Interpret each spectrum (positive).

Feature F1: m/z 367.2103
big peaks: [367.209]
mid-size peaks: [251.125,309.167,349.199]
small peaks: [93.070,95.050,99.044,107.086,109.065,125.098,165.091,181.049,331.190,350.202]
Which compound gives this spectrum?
Tentatively the lipid FA 18:2;O4 (C18H32O6, [M+Na]+). (p = 0.56). Eluted at 2.9 min.
Peaks: 367.209 precursor; 349.199 C18H30NaO5+ (H2O lost); 309.167 C15H26NaO5+ (C3H6O lost); 251.125 C12H20NaO4+ (C6H12O2 lost); 181.049 C9H9O4+ (C9H23NaO2 lost); 165.091 C10H13O2+; 109.065 C7H9O+; 107.086 C8H11+; 99.044 C5H7O2+; 95.050 C6H7O+; 93.070 C7H9+

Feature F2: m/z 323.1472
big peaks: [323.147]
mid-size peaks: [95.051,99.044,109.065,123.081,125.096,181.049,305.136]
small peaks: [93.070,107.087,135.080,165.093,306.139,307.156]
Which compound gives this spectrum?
Ion C15H24NaO6+, likely [M+Na]+ of C15H24O6; structure open. (p = 0.86). Eluted at 2.5 min.
Peaks: 323.147 precursor; 305.136 C15H22NaO5+ (H2O lost); 181.049 C9H9O4+ (C6H15NaO2 lost); 109.065 C7H9O+; 99.044 C5H7O2+; 93.070 C7H9+

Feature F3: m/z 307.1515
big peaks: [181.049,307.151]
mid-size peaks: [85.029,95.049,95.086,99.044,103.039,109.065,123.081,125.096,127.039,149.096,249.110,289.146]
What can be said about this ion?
Ion C15H24NaO5+, likely [M+Na]+ of C15H24O5; structure open. (p = 0.80). Eluted at 2.6 min.
Peaks: 307.151 precursor; 249.110 C12H18NaO4+ (C3H6O lost); 181.049 C9H9O4+ (C6H15NaO lost); 149.096 C10H13O+ (C5H11NaO4 lost); 127.039 C6H7O3+ (C9H17NaO2 lost); 109.065 C7H9O+ (C8H15NaO4 lost); 103.039 C4H7O3+; 99.044 C5H7O2+; 95.086 C7H11+; 95.049 C6H7O+; 85.029 C4H5O2+

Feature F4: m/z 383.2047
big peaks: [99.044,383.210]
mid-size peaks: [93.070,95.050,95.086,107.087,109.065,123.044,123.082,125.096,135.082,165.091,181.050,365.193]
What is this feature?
By mass alone: 123.044 C7H7O2+, 109.065 C7H9O+, 99.044 C5H7O2+, 95.086 C7H11+, 95.050 C6H7O+, 93.070 C7H9+. Eluted at 2.9 min.

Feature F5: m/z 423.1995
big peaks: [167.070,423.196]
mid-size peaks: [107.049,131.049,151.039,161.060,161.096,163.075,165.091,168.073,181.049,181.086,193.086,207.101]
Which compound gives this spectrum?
By mass alone: 107.049 C7H7O+. Formula candidates: C20H32NaO8+, score 0.09. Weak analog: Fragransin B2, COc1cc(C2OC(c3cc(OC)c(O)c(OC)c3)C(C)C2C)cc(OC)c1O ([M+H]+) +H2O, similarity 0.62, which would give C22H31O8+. Eluted at 2.5 min.

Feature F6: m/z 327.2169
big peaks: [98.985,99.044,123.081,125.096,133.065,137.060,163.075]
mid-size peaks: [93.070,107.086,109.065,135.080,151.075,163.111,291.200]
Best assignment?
Ion C18H31O5+, likely [M+H]+ of C18H30O5; structure open. A better scan would help confirm this. (p = 0.84). Eluted at 2.9 min.
Peaks: 163.111 C11H15O+ (C7H16O4 lost); 163.075 C10H11O2+ (C8H20O3 lost); 151.075 C9H11O2+ (C9H20O3 lost); 137.060 C8H9O2+ (C10H22O3 lost); 133.065 C9H9O+ (C9H22O4 lost); 109.065 C7H9O+; 107.086 C8H11+; 99.044 C5H7O2+; 93.070 C7H9+
Possible structures for C18H30O5 [M+H]+ (probability): 11-(4-hydroxy-3-methoxyphenyl)undecane-1,7,9-triol, COc1cc(CCC(O)CC(O)CCCCCCO)ccc1O 0.07; CCCCCCC(O)C(O)C(O)CCc1ccc(O)c(OC)c1 (in silico) 0.03; none of these 0.90

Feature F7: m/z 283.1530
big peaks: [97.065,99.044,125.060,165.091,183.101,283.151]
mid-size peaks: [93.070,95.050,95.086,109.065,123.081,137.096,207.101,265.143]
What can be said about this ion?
Precursor loses H2O to 265.143, C6H10O4 to 137.096. Formula candidates: C15H23O5+, score 0.89. The first would be C15H22O5 as [M+H]+. Under C15H23O5+: assigned ions: 265.143 C15H21O4+, 207.101 C12H15O3+, 183.101 C10H15O3+, 165.091 C10H13O2+, 137.096 C9H13O+, 125.060 C7H9O2+, 109.065 C7H9O+, 99.044 C5H7O2+, 97.065 C6H9O+, 95.086 C7H11+, 95.050 C6H7O+, 93.070 C7H9+. Eluted at 2.8 min.

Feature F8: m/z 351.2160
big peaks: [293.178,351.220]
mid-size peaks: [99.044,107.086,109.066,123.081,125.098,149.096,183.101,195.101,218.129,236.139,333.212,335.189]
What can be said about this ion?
By mass alone: 149.096 C10H13O+, 107.086 C8H11+, 99.044 C5H7O2+. Eluted at 2.8 min.

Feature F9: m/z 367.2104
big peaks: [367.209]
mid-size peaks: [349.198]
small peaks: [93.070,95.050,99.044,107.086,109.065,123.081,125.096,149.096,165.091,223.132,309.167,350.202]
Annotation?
By mass alone: 149.096 C10H13O+, 109.065 C7H9O+, 107.086 C8H11+, 99.044 C5H7O2+, 95.050 C6H7O+, 93.070 C7H9+. Eluted at 2.8 min.

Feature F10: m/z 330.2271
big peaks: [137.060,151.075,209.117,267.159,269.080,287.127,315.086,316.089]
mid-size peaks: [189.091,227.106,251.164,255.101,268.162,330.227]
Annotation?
Ion C17H32NO5+, likely [M+NH4]+ of C17H28O5; structure open. Some main peaks are unassigned, so the spectrum may be mixed. Eluted at 2.7 min.

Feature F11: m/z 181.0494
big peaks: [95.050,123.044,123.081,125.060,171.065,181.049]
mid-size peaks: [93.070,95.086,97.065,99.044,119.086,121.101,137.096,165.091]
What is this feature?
The ion is C9H9O4+. Eluted at 2.7 min.

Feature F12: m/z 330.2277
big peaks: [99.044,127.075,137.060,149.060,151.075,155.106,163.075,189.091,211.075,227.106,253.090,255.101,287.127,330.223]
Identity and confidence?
Best ion formula, uncertain: C17H32NO5+. A better scan would help confirm this. (p = 0.73). Eluted at 2.5 min.
Peaks: 163.075 C10H11O2+ (C7H21NO3 lost); 155.106 C9H15O2+ (C8H17NO3 lost); 151.075 C9H11O2+ (C8H21NO3 lost); 149.060 C9H9O2+ (C8H23NO3 lost); 137.060 C8H9O2+ (C9H23NO3 lost); 127.075 C7H11O2+; 99.044 C5H7O2+

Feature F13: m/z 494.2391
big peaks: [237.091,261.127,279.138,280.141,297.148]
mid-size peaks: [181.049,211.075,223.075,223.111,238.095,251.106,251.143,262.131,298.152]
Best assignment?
The ion is C25H36NO9+. (p = 1.00). Eluted at 2.5 min.
Peaks: 297.148 C19H21O3+ (C6H15NO6 lost); 261.127 C19H17O+; 251.143 C18H19O+; 251.106 C17H15O2+; 237.091 C16H13O2+; 223.111 C16H15O+; 223.075 C15H11O2+; 211.075 C14H11O2+; 181.049 C9H9O4+

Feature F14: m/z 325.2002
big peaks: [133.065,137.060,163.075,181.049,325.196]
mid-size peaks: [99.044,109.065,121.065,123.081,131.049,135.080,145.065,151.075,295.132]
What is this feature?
Best ion formula, uncertain: C18H29O5+. A better scan would help confirm this. (p = 0.81). Eluted at 2.6 min.
Peaks: 181.049 C9H9O4+ (C9H20O lost); 163.075 C10H11O2+ (C8H18O3 lost); 151.075 C9H11O2+ (C9H18O3 lost); 145.065 C10H9O+ (C8H20O4 lost); 137.060 C8H9O2+ (C10H20O3 lost); 133.065 C9H9O+ (C9H20O4 lost); 131.049 C9H7O+ (C9H22O4 lost); 121.065 C8H9O+; 109.065 C7H9O+; 99.044 C5H7O2+

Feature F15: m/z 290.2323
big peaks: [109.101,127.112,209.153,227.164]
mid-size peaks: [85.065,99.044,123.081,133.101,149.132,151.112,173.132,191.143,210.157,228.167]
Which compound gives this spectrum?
Ion C15H32NO4+, likely [M+NH4]+ of C15H28O4; structure open. (p = 0.86). Eluted at 2.6 min.
Peaks: 227.164 C13H23O3+ (C2H9NO lost); 209.153 C13H21O2+ (C2H11NO2 lost); 191.143 C13H19O+ (C2H13NO3 lost); 173.132 C13H17+ (C2H15NO4 lost); 151.112 C10H15O+ (C5H17NO3 lost); 149.132 C11H17+ (C4H15NO4 lost); 133.101 C10H13+ (C5H19NO4 lost); 127.112 C8H15O+ (C7H17NO3 lost); 109.101 C8H13+ (C7H19NO4 lost); 99.044 C5H7O2+ (C10H25NO2 lost); 85.065 C5H9O+

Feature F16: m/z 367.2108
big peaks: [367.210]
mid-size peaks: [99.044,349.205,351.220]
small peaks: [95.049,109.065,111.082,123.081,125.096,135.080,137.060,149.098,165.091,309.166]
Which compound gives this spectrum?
Best ion formula, uncertain: C18H32NaO6+. (p = 0.77). Eluted at 2.6 min.
Peaks: 367.210 precursor; 309.166 C15H26NaO5+ (C3H6O lost); 165.091 C10H13O2+; 137.060 C8H9O2+; 109.065 C7H9O+; 99.044 C5H7O2+; 95.049 C6H7O+

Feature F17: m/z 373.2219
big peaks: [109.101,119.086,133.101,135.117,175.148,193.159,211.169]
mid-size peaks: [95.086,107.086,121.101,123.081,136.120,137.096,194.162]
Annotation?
Ion C19H33O7+, likely [M+H]+ of C19H32O7; structure open. Likely class: Fatty Acyls. (p = 0.98). Eluted at 2.6 min.
Peaks: 211.169 C13H23O2+ (C6H10O5 lost); 193.159 C13H21O+ (C6H12O6 lost); 175.148 C13H19+ (C6H14O7 lost); 137.096 C9H13O+; 135.117 C10H15+; 133.101 C10H13+; 119.086 C9H11+; 109.101 C8H13+; 107.086 C8H11+; 95.086 C7H11+
Possible structures for C19H32O7 [M+H]+ (probability): CC1=CC(=O)CC(C)(C)C1CCC(C)OC1OC(CO)C(O)C(O)C1O 0.12; none of these 0.88

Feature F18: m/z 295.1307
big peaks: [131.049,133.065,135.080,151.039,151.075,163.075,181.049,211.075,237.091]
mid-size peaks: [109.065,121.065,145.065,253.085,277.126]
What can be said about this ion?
By mass alone: 121.065 C8H9O+, 109.065 C7H9O+. Eluted at 2.6 min.

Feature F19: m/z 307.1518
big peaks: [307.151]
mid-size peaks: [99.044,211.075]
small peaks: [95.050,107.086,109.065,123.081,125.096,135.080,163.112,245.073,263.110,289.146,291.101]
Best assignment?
Ion C15H24NaO5+, likely [M+Na]+ of C15H24O5; structure open. (p = 0.86). Eluted at 2.8 min.
Peaks: 307.151 precursor; 163.112 C11H15O+ (C4H9NaO4 lost); 109.065 C7H9O+ (C8H15NaO4 lost); 107.086 C8H11+; 99.044 C5H7O2+; 95.050 C6H7O+

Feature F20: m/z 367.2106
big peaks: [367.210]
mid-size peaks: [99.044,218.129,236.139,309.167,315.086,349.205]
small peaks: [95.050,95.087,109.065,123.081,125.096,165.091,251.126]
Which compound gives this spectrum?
Best ion formula, uncertain: C20H31O6+. Eluted at 2.8 min.

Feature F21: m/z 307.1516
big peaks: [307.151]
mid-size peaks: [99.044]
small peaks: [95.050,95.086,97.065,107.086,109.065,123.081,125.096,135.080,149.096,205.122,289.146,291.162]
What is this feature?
Ion C15H24NaO5+, likely [M+Na]+ of C15H24O5; structure open. (p = 0.88). Eluted at 2.7 min.
Peaks: 307.151 precursor; 205.122 C13H17O2+ (C2H7NaO3 lost); 149.096 C10H13O+ (C5H11NaO4 lost); 109.065 C7H9O+ (C8H15NaO4 lost); 107.086 C8H11+; 99.044 C5H7O2+; 97.065 C6H9O+; 95.086 C7H11+; 95.050 C6H7O+

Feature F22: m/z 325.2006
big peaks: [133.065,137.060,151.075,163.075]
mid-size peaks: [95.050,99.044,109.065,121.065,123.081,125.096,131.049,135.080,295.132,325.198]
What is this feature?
Ion C18H29O5+, likely [M+H]+ of C18H28O5; structure open. A better scan would help confirm this. (p = 0.77). Eluted at 2.7 min.
Peaks: 325.198 precursor; 163.075 C10H11O2+ (C8H18O3 lost); 151.075 C9H11O2+ (C9H18O3 lost); 137.060 C8H9O2+ (C10H20O3 lost); 133.065 C9H9O+ (C9H20O4 lost); 131.049 C9H7O+ (C9H22O4 lost); 121.065 C8H9O+; 109.065 C7H9O+; 99.044 C5H7O2+; 95.050 C6H7O+

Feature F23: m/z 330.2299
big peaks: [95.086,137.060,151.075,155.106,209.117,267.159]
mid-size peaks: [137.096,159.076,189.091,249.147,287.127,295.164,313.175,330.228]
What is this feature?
By mass alone: 137.096 C9H13O+, 95.086 C7H11+. Eluted at 2.8 min.

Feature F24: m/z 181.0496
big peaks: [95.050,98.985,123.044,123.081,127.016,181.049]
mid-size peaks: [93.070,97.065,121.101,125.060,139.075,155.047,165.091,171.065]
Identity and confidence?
The ion is C9H9O4+. May be an in-source fragment. Eluted at 2.8 min.

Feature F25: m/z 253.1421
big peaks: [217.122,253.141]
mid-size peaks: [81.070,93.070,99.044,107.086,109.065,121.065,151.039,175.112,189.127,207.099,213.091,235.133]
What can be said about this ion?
Precursor loses H2O to 235.133, 2 H2O to 217.122, CH2O2 + H2O to 189.127. By mass alone: 121.065 C8H9O+, 109.065 C7H9O+, 107.086 C8H11+, 99.044 C5H7O2+, 93.070 C7H9+, 81.070 C6H9+. Eluted at 2.6 min.

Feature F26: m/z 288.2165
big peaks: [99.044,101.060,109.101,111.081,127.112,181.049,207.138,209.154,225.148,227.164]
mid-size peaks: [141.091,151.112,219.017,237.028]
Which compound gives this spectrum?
Best ion formula, uncertain: C15H30NO4+. (p = 0.62). Eluted at 2.5 min.
Peaks: 227.164 C13H23O3+ (C2H7NO lost); 225.148 C13H21O3+ (C2H9NO lost); 209.154 C13H21O2+ (C2H9NO2 lost); 207.138 C13H19O2+ (C2H11NO2 lost); 151.112 C10H15O+ (C5H15NO3 lost); 141.091 C8H13O2+ (C7H17NO2 lost); 127.112 C8H15O+ (C7H15NO3 lost); 111.081 C7H11O+ (C8H19NO3 lost); 109.101 C8H13+ (C7H17NO4 lost); 101.060 C5H9O2+ (C10H21NO2 lost); 99.044 C5H7O2+ (C10H23NO2 lost)

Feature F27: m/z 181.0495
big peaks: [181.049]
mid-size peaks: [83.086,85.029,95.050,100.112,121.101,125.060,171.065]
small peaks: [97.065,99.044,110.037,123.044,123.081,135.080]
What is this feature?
Tentatively Syringic acid, COc1cc(C(=O)O)cc(OC)c1O (C9H10O5, [M+H-H2O]+). Eluted at 2.5 min.

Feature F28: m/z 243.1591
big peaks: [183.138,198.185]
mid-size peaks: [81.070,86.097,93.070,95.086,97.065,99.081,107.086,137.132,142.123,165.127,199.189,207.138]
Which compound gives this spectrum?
Ion C13H23O4+, likely [M+H]+ of C13H22O4; structure open. Some main peaks are unassigned, so the spectrum may be mixed. Eluted at 2.8 min.

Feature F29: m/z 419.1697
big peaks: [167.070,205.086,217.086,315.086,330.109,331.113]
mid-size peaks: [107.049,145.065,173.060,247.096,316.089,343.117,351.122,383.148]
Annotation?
[M+H]+ of C22H26O8; probably syringaresinol, COc1cc(C2OCC3C(c4cc(OC)c(O)c(OC)c4)OCC23)cc(OC)c1O or a near isomer. (p = 0.80). Eluted at 2.7 min.
Peaks: 383.148 C22H23O6+ (2 H2O lost); 351.122 C21H19O5+ (CH8O3 lost); 343.117 C19H19O6+ (C3H8O2 lost); 330.109 C18H18O6+•; 315.086 C17H15O6+ (C5H12O2 lost); 247.096 C14H15O4+ (C8H12O4 lost); 217.086 C13H13O3+; 205.086 C12H13O3+; 173.060 C11H9O2+; 167.070 C9H11O3+; 145.065 C10H9O+; 107.049 C7H7O+
Possible structures for C22H26O8 [M+H]+ (probability): syringaresinol, COc1cc(C2OCC3C(c4cc(OC)c(O)c(OC)c4)OCC23)cc(OC)c1O 0.47; none of these 0.53

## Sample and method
Source given for the study: Bike
MS platform: Q Exactive
Preparation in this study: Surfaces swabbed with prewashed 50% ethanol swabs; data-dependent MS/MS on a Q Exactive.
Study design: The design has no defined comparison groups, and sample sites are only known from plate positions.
Extract: 50% ethanol swab
Material: swab of bike, helmet or lock surface
Setting: bike and helmet surfaces
Title: Wide MS Course Human Habitat Group 1
Repository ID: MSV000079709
